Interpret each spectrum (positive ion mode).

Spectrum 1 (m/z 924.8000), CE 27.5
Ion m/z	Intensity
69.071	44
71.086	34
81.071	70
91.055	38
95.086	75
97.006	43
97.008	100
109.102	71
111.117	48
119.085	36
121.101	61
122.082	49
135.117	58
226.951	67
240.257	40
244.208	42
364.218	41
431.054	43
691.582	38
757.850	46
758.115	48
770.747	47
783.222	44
Ion formula probably C59H106NO6+. A better scan would help confirm this. RT 1146 s.

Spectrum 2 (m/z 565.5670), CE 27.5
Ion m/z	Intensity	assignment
89.060	2
92.905	2
97.006	16
97.010	4
105.070	8	C8H9+
149.959	2
157.050	2
218.920	4
228.873	3
281.296	27	C18H37N2+
282.280	100	C18H36NO+
299.306	29	C18H39N2O+
309.327	26	C20H41N2+
310.311	97	C20H40NO+
327.338	26	C20H43N2O+
550.239	2
Likely N-[2-(hexadecanoylamino)ethyl]octadecanamide, CCCCCCCCCCCCCCCCCC(=O)NCCNC(=O)CCCCCCCCCCCCCCC or a close isomer (C36H72N2O2, [M+H]+). Confidence 0.72. RT 1146 s.
Chance of each structure for C36H72N2O2 [M+H]+: N-[2-(hexadecanoylamino)ethyl]octadecanamide, CCCCCCCCCCCCCCCCCC(=O)NCCNC(=O)CCCCCCCCCCCCCCC (0.72); something else (0.28)

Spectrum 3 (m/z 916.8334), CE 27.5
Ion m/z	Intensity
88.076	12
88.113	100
Ion formula probably C58H110NO6+. Confidence 0.64. RT 1146 s.

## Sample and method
Sample origin: Homo sapiens
Acquired on: Thermo Q Exactive Orbitrap
Preparation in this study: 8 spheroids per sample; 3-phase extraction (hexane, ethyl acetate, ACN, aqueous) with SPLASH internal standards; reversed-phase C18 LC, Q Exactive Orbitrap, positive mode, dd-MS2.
Sample: treatment: adipogenic differentiation cocktail; method: hexane phase; reversed phase C18; positive mode; strain: TERT-hWA; time: day 19; material: Adipocyte spheroids; extract: hexane phase
Data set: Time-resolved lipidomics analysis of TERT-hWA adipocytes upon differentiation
